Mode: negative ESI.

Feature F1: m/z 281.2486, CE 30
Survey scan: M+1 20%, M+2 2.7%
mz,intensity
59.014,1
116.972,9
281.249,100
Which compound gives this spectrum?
Ion formula probably C18H33O2-. Retention time: 26.2 min.

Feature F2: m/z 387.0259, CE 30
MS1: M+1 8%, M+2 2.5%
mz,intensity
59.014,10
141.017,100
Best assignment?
Reads as salt cluster ion (C10H15O10Na4-). Confidence 0.86. Retention time: 26.2 min.

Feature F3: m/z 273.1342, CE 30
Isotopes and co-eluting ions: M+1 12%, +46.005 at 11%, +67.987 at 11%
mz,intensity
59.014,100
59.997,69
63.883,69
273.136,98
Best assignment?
Ion formula probably C13H21O6-. A better scan would help confirm this. Retention time: 26.2 min.

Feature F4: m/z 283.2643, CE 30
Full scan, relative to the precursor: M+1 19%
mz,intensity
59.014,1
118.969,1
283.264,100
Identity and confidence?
Ion formula probably C18H35O2-. A better scan would help confirm this. Retention time: 26.2 min.

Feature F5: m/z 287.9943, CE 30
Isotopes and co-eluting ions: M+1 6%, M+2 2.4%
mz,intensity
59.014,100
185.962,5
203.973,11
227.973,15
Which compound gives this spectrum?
Mass differences fit C2H4O2 to 227.973. Ranked ion formulas (unconfirmed): C8H8N3O5P2- (score 0.56, explains 92%); C6H11NO8PS- (score 0.18, explains 92%). Top candidate: [M-H]- of C8H9N3O5P2. Assuming C8H8N3O5P2-: main product ions: 227.973 C6H4N3O3P2-, 203.973 C4H4N3O3P2-, 59.014 C2H3O2-. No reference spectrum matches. Retention time: 26.2 min.

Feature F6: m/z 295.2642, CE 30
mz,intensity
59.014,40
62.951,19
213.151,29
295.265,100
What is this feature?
Ion formula probably C19H35O2-. A better scan would help confirm this. The spectrum may be mixed. Retention time: 26.2 min.

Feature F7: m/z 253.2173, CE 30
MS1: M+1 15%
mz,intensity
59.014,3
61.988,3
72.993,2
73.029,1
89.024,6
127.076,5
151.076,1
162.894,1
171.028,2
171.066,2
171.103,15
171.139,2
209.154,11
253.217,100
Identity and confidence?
The ion is C16H29O2-. Retention time: 26.2 min.

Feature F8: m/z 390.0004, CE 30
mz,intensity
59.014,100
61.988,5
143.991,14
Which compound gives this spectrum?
Reads as salt cluster ion (C8H12NO11Na4-). Confidence 0.97. The spectrum may be mixed. Retention time: 26.2 min.

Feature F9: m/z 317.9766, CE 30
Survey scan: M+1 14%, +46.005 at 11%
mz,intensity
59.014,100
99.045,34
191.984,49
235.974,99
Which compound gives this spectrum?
Reads as salt cluster ion (C6H11NO8PNaK-). A better scan would help confirm this. Confidence 0.93. Retention time: 26.2 min.

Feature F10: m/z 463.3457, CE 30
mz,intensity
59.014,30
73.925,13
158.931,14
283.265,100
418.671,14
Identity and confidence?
Ranked ion formulas (unconfirmed): C25H51O5S- (score 0.21, explains 59%). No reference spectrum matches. The spectrum may be mixed. Retention time: 26.2 min.

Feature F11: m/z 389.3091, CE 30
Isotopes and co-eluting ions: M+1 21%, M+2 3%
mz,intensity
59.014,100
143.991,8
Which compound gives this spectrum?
Ranked ion formulas (unconfirmed): C22H45O3S- (score 0.40, explains 58%). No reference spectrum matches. Retention time: 26.2 min.

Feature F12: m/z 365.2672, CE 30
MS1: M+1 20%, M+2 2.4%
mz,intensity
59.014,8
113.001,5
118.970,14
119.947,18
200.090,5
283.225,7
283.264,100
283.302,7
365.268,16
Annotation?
Ion formula probably C20H38NaO4-. This ion alone may not settle the call. Confidence 0.71. Retention time: 26.2 min.
Fragment ions: 59.014 C2H3O2- | 283.225 C15H32NaO3- | 283.264 C18H35O2- | 365.268 C20H38NaO4- precursor

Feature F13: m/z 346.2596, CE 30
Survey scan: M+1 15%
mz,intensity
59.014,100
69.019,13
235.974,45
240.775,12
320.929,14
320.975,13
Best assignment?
Ion formula probably C18H36NO5-. Confidence 0.82. Retention time: 26.2 min.
Fragment ions: 59.014 C2H3O2-

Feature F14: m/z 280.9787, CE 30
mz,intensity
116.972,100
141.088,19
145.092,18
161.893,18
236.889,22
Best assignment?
Reads as inorganic or metal-containing ion. Confidence 0.65. The spectrum may be mixed. Retention time: 26.2 min.

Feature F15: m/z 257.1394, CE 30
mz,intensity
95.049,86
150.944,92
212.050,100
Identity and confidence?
Ion formula probably C13H21O5-. The spectrum may be mixed. Retention time: 26.2 min.

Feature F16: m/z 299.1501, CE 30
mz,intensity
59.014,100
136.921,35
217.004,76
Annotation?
Ion formula probably C15H23O6-. A better scan would help confirm this. The spectrum may be mixed. Retention time: 26.2 min.

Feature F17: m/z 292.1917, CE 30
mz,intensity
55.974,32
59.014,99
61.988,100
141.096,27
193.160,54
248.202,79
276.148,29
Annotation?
Ion formula probably C17H26NO3-. A better scan would help confirm this. Confidence 0.86. The spectrum may be mixed. Retention time: 26.2 min.
Fragment ions: 59.014 C2H3O2- | 193.160 C13H21O- | 248.202 C16H26NO-

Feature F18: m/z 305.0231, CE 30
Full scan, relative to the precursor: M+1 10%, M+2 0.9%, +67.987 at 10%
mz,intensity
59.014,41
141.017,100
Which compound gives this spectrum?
Reads as salt cluster ion (C8H12O8Na3-). Confidence 0.97. Retention time: 26.2 min.

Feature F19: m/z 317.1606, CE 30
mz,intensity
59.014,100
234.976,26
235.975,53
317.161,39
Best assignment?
The ion is C15H25O7-. A better scan would help confirm this. Confidence 0.90. The spectrum may be mixed. Retention time: 26.3 min.
Fragment ions: 59.014 C2H3O2- | 317.161 C15H25O7- precursor

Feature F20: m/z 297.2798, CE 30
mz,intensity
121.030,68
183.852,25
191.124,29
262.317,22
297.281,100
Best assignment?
Ion formula probably C19H37O2-. The spectrum may be mixed. Retention time: 26.3 min.

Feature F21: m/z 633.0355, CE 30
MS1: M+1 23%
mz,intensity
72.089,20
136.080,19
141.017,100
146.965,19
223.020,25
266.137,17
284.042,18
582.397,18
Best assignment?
Reads as salt cluster ion (C16H24O16Na7-). A better scan would help confirm this. Confidence 0.71. Retention time: 26.3 min.

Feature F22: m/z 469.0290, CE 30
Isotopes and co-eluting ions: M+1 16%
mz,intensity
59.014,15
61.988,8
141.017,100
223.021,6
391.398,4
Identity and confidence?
Reads as salt cluster ion (C12H18O12Na5-). Confidence 0.92. Retention time: 26.3 min.

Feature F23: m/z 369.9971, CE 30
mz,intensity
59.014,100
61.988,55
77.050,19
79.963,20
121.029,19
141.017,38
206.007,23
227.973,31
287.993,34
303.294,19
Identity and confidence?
Reads as magnesium adduct ion (MgC16H9NO6Cl-). Confidence 0.51. The spectrum may be mixed. Retention time: 26.3 min.

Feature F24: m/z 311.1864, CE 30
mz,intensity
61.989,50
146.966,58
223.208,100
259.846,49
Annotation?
Ion formula probably C17H27O5-. A better scan would help confirm this. The spectrum may be mixed. Retention time: 26.3 min.

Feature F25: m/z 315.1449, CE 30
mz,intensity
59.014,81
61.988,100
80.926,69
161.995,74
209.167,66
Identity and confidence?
Ion formula probably C15H23O7-. A better scan would help confirm this. Much of the strong signal is not assigned to this ion. The spectrum may be mixed. Retention time: 26.3 min.

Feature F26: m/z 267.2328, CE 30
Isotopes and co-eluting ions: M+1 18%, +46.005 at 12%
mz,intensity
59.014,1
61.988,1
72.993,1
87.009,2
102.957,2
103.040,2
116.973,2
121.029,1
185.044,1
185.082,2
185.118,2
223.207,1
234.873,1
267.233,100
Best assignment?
Ion formula probably C17H31O2-. A better scan would help confirm this. Retention time: 26.3 min.

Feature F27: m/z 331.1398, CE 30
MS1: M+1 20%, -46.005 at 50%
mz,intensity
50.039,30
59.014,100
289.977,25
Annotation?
Ion formula probably C15H23O8-. Confidence 0.62. Retention time: 26.3 min.
Fragment ions: 59.014 C2H3O2-

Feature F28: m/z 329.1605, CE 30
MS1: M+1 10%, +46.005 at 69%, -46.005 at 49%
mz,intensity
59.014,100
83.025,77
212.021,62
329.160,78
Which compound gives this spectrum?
Ion formula probably C16H25O7-. A better scan would help confirm this. Retention time: 26.3 min.

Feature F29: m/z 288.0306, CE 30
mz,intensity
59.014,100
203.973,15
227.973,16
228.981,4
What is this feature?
Ranked ion formulas (unconfirmed): C7H15NO7PS- (score 0.13, explains 91%). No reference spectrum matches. The spectrum may be mixed. Retention time: 26.3 min.

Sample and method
Organism or sample type: Caenorhabditis elegans
Instrument: Thermo Orbitrap ID-X Tribrid
Method: negative mode lipidomics, C18
Medium: NGM plates with OP50, 51 mM NaCl
Material: whole worms (day 1 adults)
Time: day 1 adult
Genotype: osm-8(dr170) mutant
Sample metadata: sample source: C.Elegans tissue
Study: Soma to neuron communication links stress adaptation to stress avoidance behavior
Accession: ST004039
